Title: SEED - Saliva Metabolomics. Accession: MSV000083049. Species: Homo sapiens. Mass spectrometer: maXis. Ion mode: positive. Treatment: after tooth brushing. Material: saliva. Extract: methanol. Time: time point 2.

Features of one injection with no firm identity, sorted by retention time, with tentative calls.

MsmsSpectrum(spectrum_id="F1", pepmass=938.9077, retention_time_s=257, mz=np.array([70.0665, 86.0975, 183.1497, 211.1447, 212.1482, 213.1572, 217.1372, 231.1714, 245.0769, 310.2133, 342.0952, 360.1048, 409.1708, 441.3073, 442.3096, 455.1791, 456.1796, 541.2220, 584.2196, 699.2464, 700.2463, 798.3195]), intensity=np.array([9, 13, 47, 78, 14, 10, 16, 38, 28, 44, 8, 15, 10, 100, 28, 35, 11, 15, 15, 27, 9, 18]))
Low-mass fragments fit 86.0975 C5H12N+.

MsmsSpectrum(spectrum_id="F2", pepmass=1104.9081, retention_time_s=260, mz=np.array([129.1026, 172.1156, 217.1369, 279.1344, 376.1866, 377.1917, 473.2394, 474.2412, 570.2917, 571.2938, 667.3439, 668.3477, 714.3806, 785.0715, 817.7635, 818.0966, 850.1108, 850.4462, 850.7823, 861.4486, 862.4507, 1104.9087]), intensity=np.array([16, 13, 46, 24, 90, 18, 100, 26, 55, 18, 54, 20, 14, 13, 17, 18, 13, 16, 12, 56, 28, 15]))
Unassigned.

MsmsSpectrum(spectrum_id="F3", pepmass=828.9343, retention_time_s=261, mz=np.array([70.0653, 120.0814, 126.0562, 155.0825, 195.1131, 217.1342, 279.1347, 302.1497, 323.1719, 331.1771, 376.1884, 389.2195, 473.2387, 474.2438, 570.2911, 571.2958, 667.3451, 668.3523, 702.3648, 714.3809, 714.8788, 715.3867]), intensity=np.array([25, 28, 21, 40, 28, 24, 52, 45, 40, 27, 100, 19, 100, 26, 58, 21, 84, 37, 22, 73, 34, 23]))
Low-mass fragments fit 126.0562 C6H8NO2+, 120.0814 C8H10N+, 70.0653 C4H8N+. Often a marker: 120.0814 (phenylalanine immonium), 70.0653 (proline immonium); isomers are possible.

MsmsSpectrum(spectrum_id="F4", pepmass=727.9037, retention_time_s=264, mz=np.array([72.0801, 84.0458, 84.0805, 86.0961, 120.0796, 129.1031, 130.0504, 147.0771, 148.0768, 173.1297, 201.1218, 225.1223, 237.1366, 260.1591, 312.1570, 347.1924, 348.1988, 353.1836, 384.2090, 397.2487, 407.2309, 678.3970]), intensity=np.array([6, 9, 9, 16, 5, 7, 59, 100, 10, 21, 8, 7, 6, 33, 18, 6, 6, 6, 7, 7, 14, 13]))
Low-mass fragments fit 130.0504 C5H8NO3+, 129.1031 C6H13N2O+, 86.0961 C5H12N+, 84.0805 C5H10N+, 72.0801 C4H10N+. Often a marker: 86.0961 (leucine or isoleucine immonium); isomers are possible.

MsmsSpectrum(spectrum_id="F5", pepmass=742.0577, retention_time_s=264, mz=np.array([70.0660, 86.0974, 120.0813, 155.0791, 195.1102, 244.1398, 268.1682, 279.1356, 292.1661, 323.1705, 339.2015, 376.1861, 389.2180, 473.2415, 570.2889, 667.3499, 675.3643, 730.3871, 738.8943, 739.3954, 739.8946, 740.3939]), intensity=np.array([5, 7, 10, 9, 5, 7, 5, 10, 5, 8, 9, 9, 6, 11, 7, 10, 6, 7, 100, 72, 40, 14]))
Low-mass fragments fit 120.0813 C8H10N+, 86.0974 C5H12N+.

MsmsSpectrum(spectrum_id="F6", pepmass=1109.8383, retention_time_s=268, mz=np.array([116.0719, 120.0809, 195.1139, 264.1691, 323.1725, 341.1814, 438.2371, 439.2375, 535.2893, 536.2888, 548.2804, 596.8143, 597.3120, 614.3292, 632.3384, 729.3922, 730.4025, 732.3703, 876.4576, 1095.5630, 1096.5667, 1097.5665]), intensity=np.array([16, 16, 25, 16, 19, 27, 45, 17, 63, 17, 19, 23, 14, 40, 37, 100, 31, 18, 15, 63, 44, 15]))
Low-mass fragments fit 120.0809 C8H10N+, 116.0719 C5H10NO2+. Often a marker: 120.0809 (phenylalanine immonium); isomers are possible.

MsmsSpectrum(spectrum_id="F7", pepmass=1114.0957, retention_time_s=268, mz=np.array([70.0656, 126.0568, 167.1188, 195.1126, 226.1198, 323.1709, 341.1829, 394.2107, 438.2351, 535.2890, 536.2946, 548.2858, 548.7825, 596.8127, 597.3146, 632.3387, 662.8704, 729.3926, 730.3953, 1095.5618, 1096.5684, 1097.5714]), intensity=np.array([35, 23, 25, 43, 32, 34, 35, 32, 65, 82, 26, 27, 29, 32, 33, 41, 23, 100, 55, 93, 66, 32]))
Low-mass fragments fit 167.1188 C9H15N2O+, 70.0656 C4H8N+. Often a marker: 70.0656 (proline immonium); isomers are possible.

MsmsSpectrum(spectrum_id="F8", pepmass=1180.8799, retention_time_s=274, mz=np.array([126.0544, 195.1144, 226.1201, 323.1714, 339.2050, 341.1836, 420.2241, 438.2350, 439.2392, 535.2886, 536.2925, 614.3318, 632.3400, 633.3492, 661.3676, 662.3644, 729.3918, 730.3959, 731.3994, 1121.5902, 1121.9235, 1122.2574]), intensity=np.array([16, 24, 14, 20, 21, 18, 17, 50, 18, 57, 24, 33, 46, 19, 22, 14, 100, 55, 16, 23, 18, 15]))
Unknown.

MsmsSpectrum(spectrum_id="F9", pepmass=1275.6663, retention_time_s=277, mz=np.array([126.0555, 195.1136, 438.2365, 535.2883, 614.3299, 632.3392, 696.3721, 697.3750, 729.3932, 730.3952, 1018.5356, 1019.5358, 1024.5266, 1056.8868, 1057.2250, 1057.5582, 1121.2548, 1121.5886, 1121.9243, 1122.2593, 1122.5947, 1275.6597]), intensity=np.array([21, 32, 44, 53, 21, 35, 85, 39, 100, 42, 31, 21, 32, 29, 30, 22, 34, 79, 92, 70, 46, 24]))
Unassigned.

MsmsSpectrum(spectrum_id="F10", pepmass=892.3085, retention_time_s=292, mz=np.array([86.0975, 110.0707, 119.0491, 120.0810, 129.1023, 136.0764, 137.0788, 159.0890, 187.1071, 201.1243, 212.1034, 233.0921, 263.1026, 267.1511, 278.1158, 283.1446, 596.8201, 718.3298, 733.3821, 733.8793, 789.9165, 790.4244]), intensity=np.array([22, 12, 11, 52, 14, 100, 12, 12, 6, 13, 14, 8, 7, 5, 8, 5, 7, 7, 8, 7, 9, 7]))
Low-mass fragments fit 136.0764 C8H10NO+, 120.0810 C8H10N+, 86.0975 C5H12N+. Often a marker: 136.0764 (tyrosine immonium), 120.0810 (phenylalanine immonium), 86.0975 (leucine or isoleucine immonium); isomers are possible.

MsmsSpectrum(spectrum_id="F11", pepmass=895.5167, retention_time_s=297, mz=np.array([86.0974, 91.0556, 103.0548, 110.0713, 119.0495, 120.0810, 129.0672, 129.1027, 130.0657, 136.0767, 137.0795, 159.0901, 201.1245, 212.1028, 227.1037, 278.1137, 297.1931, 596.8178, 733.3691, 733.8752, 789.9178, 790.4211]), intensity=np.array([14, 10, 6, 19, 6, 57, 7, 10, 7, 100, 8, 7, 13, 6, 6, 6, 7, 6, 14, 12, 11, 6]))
Low-mass fragments fit 136.0767 C8H10NO+, 130.0657 C9H8N+, 120.0810 C8H10N+, 110.0713 C5H8N3+, 103.0548 C8H7+, 91.0556 C7H7+, 86.0974 C5H12N+. Often a marker: 136.0767 (tyrosine immonium), 120.0810 (phenylalanine immonium), 110.0713 (histidine immonium); isomers are possible.

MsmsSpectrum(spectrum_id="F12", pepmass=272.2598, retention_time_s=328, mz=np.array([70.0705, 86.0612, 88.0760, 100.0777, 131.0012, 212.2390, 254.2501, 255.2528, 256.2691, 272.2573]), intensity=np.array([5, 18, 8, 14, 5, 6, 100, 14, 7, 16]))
Ion C16H34NO2+, likely [M+H]+ of C16H33NO2; structure open. Estimated probability 0.80.
Candidates for C16H33NO2 [M+H]+, with the chance of each: CCCCCCCCCCCCN1CCOC(O)C1 (in silico) (0.11); other (0.89)
Annotated peaks: 86.0612 = C4H8NO+; 88.0760 = C4H10NO+; 212.2390 = C14H30N+; 254.2501 = C16H32NO+; 272.2573 = precursor

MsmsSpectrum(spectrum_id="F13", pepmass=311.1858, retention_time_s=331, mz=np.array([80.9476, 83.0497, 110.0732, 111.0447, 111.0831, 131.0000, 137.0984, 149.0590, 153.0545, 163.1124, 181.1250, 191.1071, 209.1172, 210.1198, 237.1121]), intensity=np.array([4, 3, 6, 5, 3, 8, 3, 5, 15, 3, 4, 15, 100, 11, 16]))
Ion C17H27O5+, likely [M+H]+ of C17H26O5; structure open. Estimated probability 0.89.
Annotated peaks: 111.0447 = C6H7O2+; 153.0545 = C8H9O3+; 191.1071 = C12H15O2+; 209.1172 = C12H17O3+; 237.1121 = C13H17O4+

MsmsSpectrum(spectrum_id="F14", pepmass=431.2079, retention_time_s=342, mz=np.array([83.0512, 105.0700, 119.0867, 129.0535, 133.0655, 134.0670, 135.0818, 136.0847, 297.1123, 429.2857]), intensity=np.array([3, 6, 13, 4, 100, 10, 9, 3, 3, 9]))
Ion C24H31O7+, likely [M+H]+ of C24H30O7; structure open. Estimated probability 0.89.
Annotated peaks: 105.0700 = C8H9+; 119.0867 = C9H11+; 133.0655 = C9H9O+; 135.0818 = C9H11O+

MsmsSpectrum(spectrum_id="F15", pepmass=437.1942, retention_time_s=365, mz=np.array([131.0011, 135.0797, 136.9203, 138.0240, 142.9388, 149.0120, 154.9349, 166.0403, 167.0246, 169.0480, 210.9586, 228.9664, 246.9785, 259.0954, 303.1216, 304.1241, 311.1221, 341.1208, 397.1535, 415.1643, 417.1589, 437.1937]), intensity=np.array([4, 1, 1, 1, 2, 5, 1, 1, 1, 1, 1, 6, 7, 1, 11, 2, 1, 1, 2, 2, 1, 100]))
Ion C24H30NaO6+, likely [M+Na]+ of C24H30O6; structure open.
